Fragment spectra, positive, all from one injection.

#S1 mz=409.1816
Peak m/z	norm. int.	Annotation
70.0659	18	C4H8N+
72.0814	25	C4H10N+
81.0339	14	C5H5O+
84.0448	9	C4H6NO+
84.0812	15	C5H10N+
85.0290	8	C4H5O2+
86.0970	32	C5H12N+
96.0444	15	C5H6NO+
97.0286	13	C5H5O2+
148.0598	7	C5H10NO4+
150.0913	33	C9H12NO+
164.1067	31	C10H14NO+
198.1111	11
212.0553	8	C9H10NO5+ loss of C7H19NO5
212.1280	9	C11H18NO3+ loss of C5H11NO7
216.1231	16	C10H18NO4+ loss of C6H11NO6
220.0627	22	C14H8N2O+•
230.1396	17	C11H20NO4+ loss of C5H9NO6
247.1287	9	C10H19N2O5+ loss of C6H10O5
325.1395	100	C15H21N2O6+ loss of CH8O4
355.1514	15	C16H23N2O7+ loss of 3 H2O
373.1599	29
Annotation?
Likely formula C16H28N2O10 ([M+H]+, ion C16H29N2O10+). Class: Carboxylic acids and derivatives. (p = 0.87). RT 0.3 min.
Structure candidates for C16H28N2O10 [M+H]+, most likely first: N-(1-deoxyfructos-1-yl)-isoleucyl-aspartate, CCC(C)C(NCC1(O)OCC(O)C(O)C1O)C(=O)NC(CC(=O)O)C(=O)O (0.35); N-(1-deoxyfructos-1-yl)-valyl-glutamate, CC(C)C(NCC1(O)OCC(O)C(O)C1O)C(=O)NC(CCC(=O)O)C(=O)O (0.05); CC(C)CC(NCC(=O)C(O)C(O)C(O)CO)C(=O)NC(CC(=O)O)C(=O)O (in silico) (0.04); other (0.56)

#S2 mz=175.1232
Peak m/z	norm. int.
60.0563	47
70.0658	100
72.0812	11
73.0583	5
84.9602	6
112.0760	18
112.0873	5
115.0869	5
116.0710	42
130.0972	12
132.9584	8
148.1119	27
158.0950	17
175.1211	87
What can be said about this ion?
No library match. Formula: undetermined. Losses from the precursor: HCN to 148.1119. By mass alone: 70.0658 C4H8N+. RT 0.5 min.

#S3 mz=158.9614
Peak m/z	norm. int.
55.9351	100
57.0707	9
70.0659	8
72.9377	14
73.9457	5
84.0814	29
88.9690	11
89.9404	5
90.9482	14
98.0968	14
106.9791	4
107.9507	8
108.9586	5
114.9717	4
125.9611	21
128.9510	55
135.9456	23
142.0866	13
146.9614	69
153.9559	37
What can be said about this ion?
Reads as inorganic or metal-containing ion. (p = 0.80). RT 0.2 min.

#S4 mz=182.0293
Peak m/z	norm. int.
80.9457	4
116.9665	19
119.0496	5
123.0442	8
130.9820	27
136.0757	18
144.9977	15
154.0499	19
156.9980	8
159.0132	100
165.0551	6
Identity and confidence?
Reads as inorganic or metal-containing ion. A better scan would help confirm this. (p = 0.78). RT 0.5 min.

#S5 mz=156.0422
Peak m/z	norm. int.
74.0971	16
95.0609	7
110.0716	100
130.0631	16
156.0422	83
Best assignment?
Best ion formula, uncertain: C8H7NNaO+. Another ion of the same compound would help confirm this. Much of the strong signal is not assigned to this ion. RT 0.3 min.

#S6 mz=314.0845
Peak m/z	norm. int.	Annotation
70.0658	27	C4H8N+
97.0288	3	C5H5O2+
136.0611	4	C4H10NO4+ loss of C7H7NaO4
152.0324	5	C5H7NNaO3+ loss of C6H10O5
152.0548	4	C4H10NO5+ loss of C7H7NaO3
217.1183	15
224.0527	14	C8H11NNaO5+ loss of C3H6O3
250.1092	3
278.0626	6
296.0739	83	C11H15NNaO7+ loss of H2O
314.0846	100	C11H17NNaO8+ precursor
Identity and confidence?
Likely formula C11H17NO8 ([M+Na]+, ion C11H17NNaO8+). (p = 0.88). RT 0.3 min.
Structure candidates for C11H17NO8 [M+Na]+, most likely first: N-Fructosyl pyroglutamate, O=C(O)C1CCC(=O)N1CC1(O)OC(CO)C(O)C1O (0.16); O=C(O)C1CCC(=O)N1CC1(O)OCC(O)C(O)C1O (0.09); other (0.75)

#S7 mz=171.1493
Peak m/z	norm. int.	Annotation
55.0549	10	C4H7+ loss of C5H12N2O
72.0450	94	C3H6NO+ loss of C6H13N
83.0862	23	C6H11+ loss of C3H8N2O
89.0715	100	C3H9N2O+ loss of C6H10
100.1125	19	C6H14N+ loss of C3H5NO
171.1493	91	C9H19N2O+ precursor
Identity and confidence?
Likely formula C9H18N2O ([M+H]+, ion C9H19N2O+). (p = 0.89). RT 0.0 min.
Structure candidates for C9H18N2O [M+H]+, most likely first: 3-Cyclohexyl-1,1-dimethylurea, CN(C)C(=O)NC1CCCCC1 (0.28); other (0.72)

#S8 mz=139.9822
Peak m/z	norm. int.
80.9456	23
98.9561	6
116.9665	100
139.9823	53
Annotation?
Reads as inorganic or metal-containing ion. (p = 0.80). RT 0.0 min.

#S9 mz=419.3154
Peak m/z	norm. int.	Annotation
57.0706	44	C4H9+
71.0862	100	C5H11+
85.1017	54	C6H13+
149.0234	80	C8H5O3+
224.0145	11
267.8722	5
330.9677	5
What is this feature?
Likely formula C26H42O4 ([M+H]+, ion C26H43O4+). Class: Benzene and substituted derivatives. (p = 0.97). RT 0.1 min.
Structure candidates for C26H42O4 [M+H]+, most likely first: Diisononyl phthalate, CC(C)CCCCCCOC(=O)c1ccccc1C(=O)OCCCCCCC(C)C (0.30); Bis(3,5,5-trimethylhexyl) phthalate, CC(CCOC(=O)c1ccccc1C(=O)OCCC(C)CC(C)(C)C)CC(C)(C)C (0.05); bis(2,4-dimethylheptyl) benzene-1,2-dicarboxylate, CCCC(C)CC(C)COC(=O)c1ccccc1C(=O)OCC(C)CC(C)CCC (0.03); other (0.62)

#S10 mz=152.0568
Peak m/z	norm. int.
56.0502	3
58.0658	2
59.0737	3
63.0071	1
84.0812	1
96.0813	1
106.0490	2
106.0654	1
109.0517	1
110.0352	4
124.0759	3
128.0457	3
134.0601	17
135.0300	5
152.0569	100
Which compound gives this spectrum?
Ion formula C5H6N5O+; adduct and structure open. RT 0.3 min.

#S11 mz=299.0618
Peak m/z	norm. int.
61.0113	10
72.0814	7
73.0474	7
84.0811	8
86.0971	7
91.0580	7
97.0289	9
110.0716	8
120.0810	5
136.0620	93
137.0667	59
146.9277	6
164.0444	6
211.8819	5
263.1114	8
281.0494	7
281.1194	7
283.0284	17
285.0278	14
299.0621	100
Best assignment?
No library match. Formula: undetermined. By mass alone: 136.0620 C5H6N5+, 110.0716 C5H8N3+, 97.0289 C5H5O2+, 86.0971 C5H12N+, 84.0811 C5H10N+, 72.0814 C4H10N+. RT 0.5 min.

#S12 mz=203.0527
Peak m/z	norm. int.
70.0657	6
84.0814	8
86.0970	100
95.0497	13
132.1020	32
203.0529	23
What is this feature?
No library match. Formula: undetermined. RT 0.4 min.

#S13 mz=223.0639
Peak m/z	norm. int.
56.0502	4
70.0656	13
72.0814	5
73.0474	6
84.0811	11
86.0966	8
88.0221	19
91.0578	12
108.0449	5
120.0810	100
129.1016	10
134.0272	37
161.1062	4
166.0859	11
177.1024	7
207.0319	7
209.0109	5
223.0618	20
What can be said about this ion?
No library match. Formula: undetermined. By mass alone: 120.0810 C8H10N+, 108.0449 C6H6NO+, 84.0811 C5H10N+, 70.0656 C4H8N+. RT 0.4 min.

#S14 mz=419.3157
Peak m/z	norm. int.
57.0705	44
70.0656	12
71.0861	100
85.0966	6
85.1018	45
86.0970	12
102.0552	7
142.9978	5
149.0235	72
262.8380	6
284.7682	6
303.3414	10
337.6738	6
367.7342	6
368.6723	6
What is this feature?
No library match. Formula: undetermined. By mass alone: 142.9978 C5H3O5+, 102.0552 C4H8NO2+, 86.0970 C5H12N+, 85.1018 C6H13+, 71.0861 C5H11+, 70.0656 C4H8N+, 57.0705 C4H9+. RT 0.4 min.

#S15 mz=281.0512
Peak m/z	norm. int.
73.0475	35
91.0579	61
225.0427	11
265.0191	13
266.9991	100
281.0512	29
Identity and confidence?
Reads as siloxane background ion. (p = 0.95). RT 0.2 min.

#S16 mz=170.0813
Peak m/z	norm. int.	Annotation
134.0602	29	C8H8NO+ loss of 2 H2O
152.0707	100	C8H10NO2+ loss of H2O
170.0813	16	C8H12NO3+ precursor
Annotation?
Likely pyridoxine, Cc1ncc(CO)c(CO)c1O or a close isomer (C8H11NO3, [M+H]+). Class: Pyridines and derivatives. (p = 0.85). RT 0.3 min.
Structure candidates for C8H11NO3 [M+H]+, most likely first: pyridoxine, Cc1ncc(CO)c(CO)c1O (0.46); other (0.54)

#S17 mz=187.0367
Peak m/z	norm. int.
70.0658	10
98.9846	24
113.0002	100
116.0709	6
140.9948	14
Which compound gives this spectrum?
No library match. Formula: undetermined. Losses from the precursor: C2H6O to 140.9948. By mass alone: 70.0658 C4H8N+. RT 0.4 min.

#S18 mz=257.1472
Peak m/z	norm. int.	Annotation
70.0658	24	C4H8N+ loss of C6H14NNaO4
72.0814	4	C4H10N+ loss of C6H12NNaO4
74.0970	6	C4H12N+ loss of C6H10NNaO4
83.0608	5	C4H7N2+ loss of C6H15NaO4
84.0449	7	C4H6NO+ loss of C6H16NNaO3
84.0814	10	C5H10N+ loss of C5H12NNaO4
85.0288	5	C4H5O2+ loss of C6H17N2NaO2
86.0970	7	C5H12N+ loss of C5H10NNaO4
97.0289	13	C5H5O2+ loss of C5H17N2NaO2
98.0320	7
110.0716	30
111.0442	6	C6H7O2+ loss of C4H15N2NaO2
112.0870	4
129.1023	4	C6H13N2O+ loss of C4H9NaO3
140.0683	100	C5H11NNaO2+ loss of C5H11NO2
156.0767	8
Identity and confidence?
Best ion formula, uncertain: C10H22N2NaO4+. Another ion of the same compound would help confirm this. (p = 0.55). RT 0.3 min.

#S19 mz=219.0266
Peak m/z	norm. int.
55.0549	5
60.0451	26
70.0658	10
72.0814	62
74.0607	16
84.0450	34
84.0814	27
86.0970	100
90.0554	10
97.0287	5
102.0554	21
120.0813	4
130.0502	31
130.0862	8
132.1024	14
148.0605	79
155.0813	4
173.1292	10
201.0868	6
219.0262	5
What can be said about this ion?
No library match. Formula: undetermined. By mass alone: 130.0502 C5H8NO3+, 102.0554 C4H8NO2+, 90.0554 C3H8NO2+, 84.0450 C4H6NO+, 74.0607 C3H8NO+, 70.0658 C4H8N+. RT 0.3 min.

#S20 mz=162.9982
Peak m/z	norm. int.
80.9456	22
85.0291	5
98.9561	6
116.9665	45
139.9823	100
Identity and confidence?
Reads as inorganic or metal-containing ion. (p = 0.80). RT 0.2 min.

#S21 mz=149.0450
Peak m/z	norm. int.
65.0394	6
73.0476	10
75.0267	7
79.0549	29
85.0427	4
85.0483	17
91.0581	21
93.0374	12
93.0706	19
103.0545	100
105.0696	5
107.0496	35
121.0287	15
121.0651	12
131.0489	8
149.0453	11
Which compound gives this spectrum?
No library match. Formula: undetermined. By mass alone: 79.0549 C6H7+. RT 0.4 min.

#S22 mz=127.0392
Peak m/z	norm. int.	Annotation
53.0393	5	C4H5+ loss of C2H2O3
55.0185	9	C3H3O+ loss of C3H4O2
55.0548	2	C4H7+ loss of C2O3
55.9351	25
57.0344	2	C3H5O+ loss of C3H2O2
69.0342	6	C4H5O+ loss of C2H2O2
71.0498	11	C4H7O+ loss of C2O2
79.0679	2
80.9457	3
81.0340	11	C5H5O+ loss of CH2O2
84.0450	5
86.0966	2
88.9690	2
99.0447	12	C5H7O2+ loss of CO
109.0289	11	C6H5O2+ loss of H2O
109.0400	4
110.0240	13
116.9662	10
127.0392	100	C6H7O3+ precursor
Which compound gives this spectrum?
Ion formula C6H7O3+; adduct and structure open. Class: Pyrans. (p = 1.00). RT 0.4 min.

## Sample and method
The study covers: Botrytis cinerea, Bacillus subtilis
MS platform: Q Exactive HF
Study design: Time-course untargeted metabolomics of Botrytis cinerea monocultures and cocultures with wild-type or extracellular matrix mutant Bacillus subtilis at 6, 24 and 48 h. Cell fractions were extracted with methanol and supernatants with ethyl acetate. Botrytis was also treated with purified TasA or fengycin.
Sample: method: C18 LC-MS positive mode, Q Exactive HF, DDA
Dataset: Botrytis-Bacillus - Interaction
Accession: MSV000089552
